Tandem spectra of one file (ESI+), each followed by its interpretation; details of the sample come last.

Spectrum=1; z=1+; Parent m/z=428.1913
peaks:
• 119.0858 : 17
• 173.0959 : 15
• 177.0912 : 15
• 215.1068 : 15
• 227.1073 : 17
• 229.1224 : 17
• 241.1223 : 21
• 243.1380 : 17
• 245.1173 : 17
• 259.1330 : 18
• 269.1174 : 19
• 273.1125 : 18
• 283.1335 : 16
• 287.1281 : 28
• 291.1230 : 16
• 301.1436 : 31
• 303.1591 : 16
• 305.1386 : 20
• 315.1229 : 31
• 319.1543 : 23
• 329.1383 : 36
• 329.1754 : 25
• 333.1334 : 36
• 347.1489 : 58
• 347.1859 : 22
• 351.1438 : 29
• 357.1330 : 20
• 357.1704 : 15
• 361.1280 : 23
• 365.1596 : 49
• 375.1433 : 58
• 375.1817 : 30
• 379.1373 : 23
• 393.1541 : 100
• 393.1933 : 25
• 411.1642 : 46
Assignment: Ion C20H30NO9+, likely [M+NH4]+ of C20H26O9; structure open. Retention 343 s.

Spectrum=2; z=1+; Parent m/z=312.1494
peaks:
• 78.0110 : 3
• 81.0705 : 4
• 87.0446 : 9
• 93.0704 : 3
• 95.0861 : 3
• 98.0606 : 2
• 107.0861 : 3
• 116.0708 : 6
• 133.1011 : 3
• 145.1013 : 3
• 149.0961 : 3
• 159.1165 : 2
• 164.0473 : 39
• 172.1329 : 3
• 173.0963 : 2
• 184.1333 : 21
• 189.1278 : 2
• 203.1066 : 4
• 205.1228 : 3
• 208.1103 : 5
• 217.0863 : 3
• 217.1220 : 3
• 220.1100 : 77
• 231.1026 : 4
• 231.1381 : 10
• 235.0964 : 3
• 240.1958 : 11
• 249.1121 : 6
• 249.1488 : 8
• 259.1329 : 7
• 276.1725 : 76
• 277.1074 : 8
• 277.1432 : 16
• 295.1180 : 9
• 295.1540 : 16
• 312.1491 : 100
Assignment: Losses from the precursor: HCl to 276.1725. By mass alone: 116.0708 C5H10NO2+, 87.0446 C4H7O2+. Retention 359 s.

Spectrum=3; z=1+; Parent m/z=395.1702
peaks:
• 93.0704 : 27 "C7H9+"
• 107.0860 : 34 "C8H11+"
• 109.0652 : 28 "C7H9O+"
• 119.0858 : 31 "C9H11+"
• 157.1011 : 31 "C12H13+"
• 161.0961 : 30 "C11H13O+"
• 171.1168 : 34 "C13H15+"
• 173.0963 : 37 "C12H13O+"
• 175.0755 : 27 "C11H11O2+"
• 183.1162 : 27
• 187.1115 : 30 "C13H15O+"
• 199.1121 : 28 "C14H15O+"
• 201.0909 : 27 "C13H13O2+"
• 211.1126 : 27 "C15H15O+"
• 215.1067 : 36 "C14H15O2+"
• 225.1275 : 33 "C16H17O+"
• 227.1078 : 29 "C15H15O2+"
• 229.1223 : 39 "C15H17O2+"
• 243.1378 : 44 "C16H19O2+"
• 253.1224 : 37 "C17H17O2+"
• 257.1172 : 41 "C16H17O3+"
• 257.1536 : 29 "C17H21O2+"
• 271.1331 : 46 "C17H19O3+"
• 285.1488 : 54 "C18H21O3+"
• 289.1435 : 31 "C17H21O4+"
• 299.1283 : 52 "C18H19O4+"
• 303.1593 : 35 "C18H23O4+"
• 313.1436 : 62 "C19H21O4+"
• 317.1389 : 44 "C18H21O5+"
• 331.1542 : 86 "C19H23O5+"
• 349.1642 : 32
• 359.1494 : 65 "C20H23O6+"
• 360.1505 : 40
• 377.1595 : 100
• 378.1595 : 53
• 395.1715 : 76 "C20H27O8+ (precursor)"
Assignment: Ion C20H27O8+, likely [M+H]+ of C20H26O8; structure open. Retention 341 s.

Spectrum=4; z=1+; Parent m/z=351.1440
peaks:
• 107.0859 : 29 "C8H11+"
• 109.0652 : 30 "C7H9O+"
• 145.1013 : 37
• 157.1013 : 44 "C12H13+"
• 159.0805 : 30 "C11H11O+"
• 159.1168 : 39 "C12H15+"
• 161.0961 : 30 "C11H13O+"
• 171.1170 : 44 "C13H15+"
• 173.0965 : 30 "C12H13O+"
• 185.0965 : 35 "C13H13O+"
• 187.1116 : 34 "C13H15O+"
• 189.0911 : 32 "C12H13O2+"
• 199.1120 : 49 "C14H15O+"
• 203.1064 : 33 "C13H15O2+"
• 213.1275 : 37 "C15H17O+"
• 217.1220 : 34 "C14H17O2+"
• 227.1068 : 46 "C15H15O2+"
• 227.1428 : 32 "C16H19O+"
• 231.1009 : 35
• 231.1374 : 30
• 241.1221 : 48 "C16H17O2+"
• 243.1376 : 32
• 245.1171 : 49 "C15H17O3+"
• 245.1541 : 31 "C16H21O2+"
• 259.1327 : 48 "C16H19O3+"
• 269.1179 : 30 "C17H17O3+"
• 269.1541 : 40
• 273.1131 : 40 "C16H17O4+"
• 287.1284 : 75 "C17H19O4+"
• 287.1645 : 65
• 305.1389 : 65 "C17H21O5+"
• 315.1233 : 45 "C18H19O5+"
• 315.1596 : 58
• 333.1335 : 73 "C18H21O6+"
• 333.1708 : 95
• 351.1437 : 100 "C18H23O7+ (precursor)"
Assignment: Ion C18H23O7+, likely [M+H]+ of C18H22O7; structure open. Retention 348 s.

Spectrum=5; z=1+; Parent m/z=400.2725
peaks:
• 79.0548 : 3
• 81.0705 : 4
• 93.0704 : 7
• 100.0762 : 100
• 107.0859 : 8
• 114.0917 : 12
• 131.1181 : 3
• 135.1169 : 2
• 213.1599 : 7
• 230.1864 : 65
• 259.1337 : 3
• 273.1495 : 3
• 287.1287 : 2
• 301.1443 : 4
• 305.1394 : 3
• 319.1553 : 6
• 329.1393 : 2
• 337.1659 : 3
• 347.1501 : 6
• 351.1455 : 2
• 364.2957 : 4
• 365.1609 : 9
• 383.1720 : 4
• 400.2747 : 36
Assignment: By mass alone: 114.0917 C6H12NO+, 107.0859 C8H11+, 100.0762 C5H10NO+, 93.0704 C7H9+. Retention 359 s.

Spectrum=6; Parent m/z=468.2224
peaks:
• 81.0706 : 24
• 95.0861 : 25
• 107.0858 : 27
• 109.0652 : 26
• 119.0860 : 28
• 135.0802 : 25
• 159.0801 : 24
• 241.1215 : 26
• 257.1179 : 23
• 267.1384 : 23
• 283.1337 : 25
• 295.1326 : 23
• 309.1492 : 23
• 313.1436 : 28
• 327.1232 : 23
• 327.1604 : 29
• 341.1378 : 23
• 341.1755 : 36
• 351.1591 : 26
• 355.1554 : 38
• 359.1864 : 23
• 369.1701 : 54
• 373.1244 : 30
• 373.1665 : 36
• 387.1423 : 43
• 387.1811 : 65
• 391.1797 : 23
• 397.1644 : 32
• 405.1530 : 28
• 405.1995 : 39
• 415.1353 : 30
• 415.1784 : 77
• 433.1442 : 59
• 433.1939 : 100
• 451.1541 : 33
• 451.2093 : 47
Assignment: The ion is C23H34NO9+. Retention 358 s.

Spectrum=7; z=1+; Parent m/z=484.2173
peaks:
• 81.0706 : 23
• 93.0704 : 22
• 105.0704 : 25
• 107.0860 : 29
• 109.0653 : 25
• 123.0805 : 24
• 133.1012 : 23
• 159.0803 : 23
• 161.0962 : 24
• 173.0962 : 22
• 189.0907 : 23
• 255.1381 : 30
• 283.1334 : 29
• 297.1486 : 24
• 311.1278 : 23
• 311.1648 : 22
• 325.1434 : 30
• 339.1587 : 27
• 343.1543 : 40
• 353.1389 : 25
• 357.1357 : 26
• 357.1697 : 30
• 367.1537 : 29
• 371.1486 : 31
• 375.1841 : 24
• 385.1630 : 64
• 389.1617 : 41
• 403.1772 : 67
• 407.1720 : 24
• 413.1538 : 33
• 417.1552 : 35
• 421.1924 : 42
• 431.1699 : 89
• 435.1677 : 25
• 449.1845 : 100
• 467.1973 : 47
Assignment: Ion C23H34NO10+, likely [M+NH4]+ of C23H30O10; structure open. Retention 346 s.

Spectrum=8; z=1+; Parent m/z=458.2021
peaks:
• 83.0496 : 20 "C5H7O+"
• 107.0859 : 23 "C8H11+"
• 119.0858 : 25 "C9H11+"
• 123.0807 : 21 "C8H11O+"
• 135.0808 : 21 "C9H11O+"
• 151.0756 : 20 "C9H11O2+"
• 187.1119 : 20 "C13H15O+"
• 192.1385 : 31 "C12H18NO+"
• 215.1070 : 21 "C14H15O2+"
• 243.1382 : 20 "C16H19O2+"
• 257.1173 : 25
• 271.1333 : 27
• 285.1125 : 20
• 289.1440 : 20 "C17H21O4+"
• 299.1278 : 29 "C18H19O4+"
• 303.1231 : 26
• 317.1384 : 38 "C18H21O5+"
• 327.1229 : 32 "C19H19O5+"
• 331.1545 : 30 "C19H23O5+"
• 335.1489 : 20
• 345.1339 : 42 "C19H21O6+"
• 359.1489 : 43
• 363.1440 : 49 "C19H23O7+"
• 373.1267 : 30
• 377.1602 : 58 "C20H25O7+"
• 381.1524 : 25
• 387.1378 : 26
• 391.1386 : 36
• 395.1720 : 31 "C20H27O8+"
• 405.1491 : 66
• 405.1930 : 29
• 409.1487 : 33
• 422.2696 : 53
• 423.1643 : 100
• 440.2803 : 54
• 441.1769 : 26 "C21H29O10+"
Assignment: The ion is C21H32NO10+. Retention 348 s.

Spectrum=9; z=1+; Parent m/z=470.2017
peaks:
• 107.0858 : 21 "C8H11+"
• 109.0652 : 26 "C7H9O+"
• 139.0753 : 21 "C8H11O2+"
• 225.1289 : 21 "C16H17O+"
• 241.1236 : 20 "C16H17O2+"
• 255.1383 : 23 "C17H19O2+"
• 269.1179 : 27
• 283.1335 : 26
• 287.1283 : 20 "C17H19O4+"
• 297.1125 : 22
• 311.1282 : 30 "C19H19O4+"
• 311.1644 : 21 "C20H23O3+"
• 315.1233 : 24
• 315.1606 : 24 "C19H23O4+"
• 329.1388 : 40 "C19H21O5+"
• 343.1547 : 39 "C20H23O5+"
• 347.1496 : 22 "C19H23O6+"
• 357.1335 : 43 "C20H21O6+"
• 361.1652 : 25 "C20H25O6+"
• 371.1492 : 46 "C21H23O6+"
• 371.1870 : 30
• 375.1423 : 49
• 385.1255 : 22
• 389.1576 : 75
• 389.1985 : 23
• 393.1535 : 26
• 399.1366 : 28
• 399.1864 : 26
• 403.1357 : 24
• 407.1719 : 50 "C21H27O8+"
• 417.1483 : 76
• 417.1963 : 28
• 421.1478 : 21
• 435.1615 : 100
• 435.2109 : 22
• 453.1757 : 40 "C22H29O10+"
Assignment: Ion C22H32NO10+, likely [M+NH4]+ of C22H28O10; structure open. Retention 341 s.

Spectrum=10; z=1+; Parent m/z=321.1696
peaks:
• 81.0705 : 16 "C6H9+"
• 93.0705 : 16 "C7H9+"
• 107.0859 : 17 "C8H11+"
• 109.0651 : 16 "C7H9O+"
• 119.0859 : 22 "C9H11+"
• 121.0652 : 18 "C8H9O+"
• 131.0856 : 17 "C10H11+"
• 133.1015 : 17
• 138.0916 : 18
• 145.1014 : 22
• 157.1012 : 23 "C12H13+"
• 159.0806 : 19 "C11H11O+"
• 159.1170 : 23 "C12H15+"
• 161.0963 : 18 "C11H13O+"
• 164.0706 : 54
• 171.1169 : 23 "C13H15+"
• 173.0963 : 23 "C12H13O+"
• 173.1326 : 16 "C13H17+"
• 175.1118 : 18 "C12H15O+"
• 185.1327 : 17 "C14H17+"
• 187.1116 : 24 "C13H15O+"
• 201.0912 : 19 "C13H13O2+"
• 201.1275 : 18 "C14H17O+"
• 215.1069 : 32 "C14H15O2+"
• 215.1431 : 20 "C15H19O+"
• 229.1220 : 29
• 243.1008 : 18
• 243.1386 : 21 "C16H19O2+"
• 257.1179 : 24 "C16H17O3+"
• 257.1540 : 37 "C17H21O2+"
• 275.1284 : 29 "C16H19O4+"
• 275.1645 : 28 "C17H23O3+"
• 285.1490 : 27 "C18H21O3+"
• 303.1240 : 30
• 303.1596 : 52 "C18H23O4+"
• 321.1708 : 100 "C18H25O5+ (precursor)"
Assignment: Ion C18H25O5+, likely [M+H]+ of C18H24O5; structure open. Retention 351 s.

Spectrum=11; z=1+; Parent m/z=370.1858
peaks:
• 157.1013 : 11 "C12H13+"
• 159.1169 : 12 "C12H15+"
• 171.1165 : 11 "C13H15+"
• 187.1116 : 12 "C13H15O+"
• 189.0909 : 10 "C12H13O2+"
• 191.1066 : 11 "C12H15O2+"
• 201.1274 : 13 "C14H17O+"
• 203.1065 : 11 "C13H15O2+"
• 215.1068 : 14
• 217.1223 : 11 "C14H17O2+"
• 229.1224 : 23 "C15H17O2+"
• 243.1380 : 27 "C16H19O2+"
• 245.1539 : 15 "C16H21O2+"
• 247.1329 : 20 "C15H19O3+"
• 257.1174 : 18 "C16H17O3+"
• 261.1126 : 12 "C15H17O4+"
• 261.1487 : 17 "C16H21O3+"
• 271.1332 : 30 "C17H19O3+"
• 273.1490 : 12 "C17H21O3+"
• 275.1280 : 23 "C16H19O4+"
• 289.1082 : 11 "C16H17O5+"
• 289.1436 : 61 "C17H21O4+"
• 293.1383 : 19 "C16H21O5+"
• 299.1280 : 13 "C18H19O4+"
• 303.1230 : 14 "C17H19O5+"
• 307.1177 : 15 "C16H19O6+"
• 307.1542 : 43 "C17H23O5+"
• 317.1386 : 56 "C18H21O5+"
• 317.1747 : 13
• 321.1337 : 12 "C17H21O6+"
• 335.1118 : 19
• 335.1490 : 100
• 335.1850 : 12
• 353.1216 : 19
• 353.1595 : 73
• 370.1872 : 14 "C18H28NO7+ (precursor)"
Assignment: Ion C18H28NO7+, likely [M+NH4]+ of C18H24O7; structure open. Retention 344 s.

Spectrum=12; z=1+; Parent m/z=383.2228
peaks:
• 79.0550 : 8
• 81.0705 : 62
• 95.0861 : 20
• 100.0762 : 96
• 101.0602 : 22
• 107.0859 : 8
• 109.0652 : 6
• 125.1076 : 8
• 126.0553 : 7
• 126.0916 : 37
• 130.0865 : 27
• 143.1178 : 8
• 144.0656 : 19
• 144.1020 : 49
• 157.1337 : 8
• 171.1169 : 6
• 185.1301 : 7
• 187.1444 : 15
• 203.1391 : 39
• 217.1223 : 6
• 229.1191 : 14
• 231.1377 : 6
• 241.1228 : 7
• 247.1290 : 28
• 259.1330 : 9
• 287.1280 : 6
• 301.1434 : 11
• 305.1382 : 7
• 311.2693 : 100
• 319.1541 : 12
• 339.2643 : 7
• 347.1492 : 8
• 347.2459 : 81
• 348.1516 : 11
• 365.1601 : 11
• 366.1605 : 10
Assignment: By mass alone: 171.1169 C13H15+, 157.1337 C8H17N2O+, 144.1020 C7H14NO2+, 144.0656 C6H10NO3+, 130.0865 C6H12NO2+, 126.0916 C7H12NO+, 126.0553 C6H8NO2+, 125.1076 C7H13N2+, 109.0652 C7H9O+, 107.0859 C8H11+, 101.0602 C5H9O2+, 100.0762 C5H10NO+, 95.0861 C7H11+, 81.0705 C6H9+, 79.0550 C6H7+. Retention 349 s.

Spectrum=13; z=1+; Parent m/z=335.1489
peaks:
• 93.0705 : 17 "C7H9+"
• 107.0857 : 17 "C8H11+"
• 119.0858 : 24 "C9H11+"
• 133.1012 : 18
• 145.1014 : 25
• 157.1011 : 25 "C12H13+"
• 159.0808 : 19 "C11H11O+"
• 159.1170 : 24 "C12H15+"
• 161.0961 : 18 "C11H13O+"
• 171.1169 : 23 "C13H15+"
• 173.0959 : 25 "C12H13O+"
• 173.1326 : 20 "C13H17+"
• 183.1172 : 25 "C14H15+"
• 185.1327 : 21 "C14H17+"
• 187.1116 : 29 "C13H15O+"
• 189.0909 : 18 "C12H13O2+"
• 197.1329 : 20 "C15H17+"
• 201.1274 : 26 "C14H17O+"
• 211.1122 : 26 "C15H15O+"
• 215.1067 : 28 "C14H15O2+"
• 225.1276 : 25 "C16H17O+"
• 227.1433 : 22 "C16H19O+"
• 229.1217 : 44
• 243.1379 : 44 "C16H19O2+"
• 245.1537 : 18 "C16H21O2+"
• 253.1226 : 18 "C17H17O2+"
• 257.1158 : 28
• 271.1334 : 55 "C17H19O3+"
• 271.1696 : 24
• 275.1285 : 26 "C16H19O4+"
• 289.1438 : 52 "C17H21O4+"
• 299.1283 : 34 "C18H19O4+"
• 299.1647 : 26
• 317.1391 : 70 "C18H21O5+"
• 317.1754 : 40
• 335.1502 : 100 "C18H23O6+ (precursor)"
Assignment: Ion C18H23O6+, likely [M+H]+ of C18H22O6; structure open. Retention 356 s.

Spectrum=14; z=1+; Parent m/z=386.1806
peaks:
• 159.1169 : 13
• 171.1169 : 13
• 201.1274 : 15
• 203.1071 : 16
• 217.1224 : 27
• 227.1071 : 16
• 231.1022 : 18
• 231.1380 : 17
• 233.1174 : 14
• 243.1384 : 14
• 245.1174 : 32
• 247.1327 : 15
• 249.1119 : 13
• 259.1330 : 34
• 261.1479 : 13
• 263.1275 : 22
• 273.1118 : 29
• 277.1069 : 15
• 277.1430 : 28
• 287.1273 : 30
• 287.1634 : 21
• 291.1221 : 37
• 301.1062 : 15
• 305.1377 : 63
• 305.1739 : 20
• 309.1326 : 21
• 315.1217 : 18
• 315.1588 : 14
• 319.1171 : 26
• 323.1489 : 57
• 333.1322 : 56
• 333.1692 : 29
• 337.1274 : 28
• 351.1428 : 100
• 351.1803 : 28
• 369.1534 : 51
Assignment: The ion is C18H28NO8+. This scan alone may not settle the call. Retention 350 s.

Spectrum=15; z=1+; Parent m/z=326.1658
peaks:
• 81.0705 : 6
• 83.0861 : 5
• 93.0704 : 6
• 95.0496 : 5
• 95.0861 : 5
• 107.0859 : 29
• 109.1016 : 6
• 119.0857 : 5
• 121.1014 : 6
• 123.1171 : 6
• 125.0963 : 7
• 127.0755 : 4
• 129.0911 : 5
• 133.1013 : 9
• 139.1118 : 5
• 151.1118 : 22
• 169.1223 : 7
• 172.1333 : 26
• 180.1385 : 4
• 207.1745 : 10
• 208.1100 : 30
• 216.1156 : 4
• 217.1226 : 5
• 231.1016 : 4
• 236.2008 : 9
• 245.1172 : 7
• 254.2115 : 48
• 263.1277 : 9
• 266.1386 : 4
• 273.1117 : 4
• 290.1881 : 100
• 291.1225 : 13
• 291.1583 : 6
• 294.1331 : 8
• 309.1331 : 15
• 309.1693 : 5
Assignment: By mass alone: 125.0963 C8H13O+, 123.1171 C9H15+, 109.1016 C8H13+, 107.0859 C8H11+, 93.0704 C7H9+, 83.0861 C6H11+, 81.0705 C6H9+. Retention 353 s.

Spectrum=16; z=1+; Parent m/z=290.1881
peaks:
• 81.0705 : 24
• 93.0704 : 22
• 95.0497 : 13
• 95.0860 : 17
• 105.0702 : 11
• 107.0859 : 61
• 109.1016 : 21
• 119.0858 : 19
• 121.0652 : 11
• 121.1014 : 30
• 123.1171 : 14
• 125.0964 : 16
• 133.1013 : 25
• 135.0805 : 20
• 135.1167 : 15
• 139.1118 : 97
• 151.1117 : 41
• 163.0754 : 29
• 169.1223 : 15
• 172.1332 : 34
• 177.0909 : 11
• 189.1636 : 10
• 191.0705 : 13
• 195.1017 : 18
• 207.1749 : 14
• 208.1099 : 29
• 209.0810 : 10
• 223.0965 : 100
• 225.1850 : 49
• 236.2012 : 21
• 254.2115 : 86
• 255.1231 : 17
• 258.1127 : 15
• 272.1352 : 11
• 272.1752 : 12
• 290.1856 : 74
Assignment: Losses from the precursor: HCl to 254.2115. By mass alone: 151.1117 C10H15O+, 139.1118 C9H15O+, 135.0805 C9H11O+, 125.0964 C8H13O+, 123.1171 C9H15+, 121.0652 C8H9O+, 119.0858 C9H11+, 109.1016 C8H13+, 107.0859 C8H11+, 105.0702 C8H9+, 95.0860 C7H11+, 95.0497 C6H7O+, 93.0704 C7H9+, 81.0705 C6H9+. Retention 353 s.

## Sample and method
Source given for the study: environmental samples
MS platform: Q Exactive
Preparation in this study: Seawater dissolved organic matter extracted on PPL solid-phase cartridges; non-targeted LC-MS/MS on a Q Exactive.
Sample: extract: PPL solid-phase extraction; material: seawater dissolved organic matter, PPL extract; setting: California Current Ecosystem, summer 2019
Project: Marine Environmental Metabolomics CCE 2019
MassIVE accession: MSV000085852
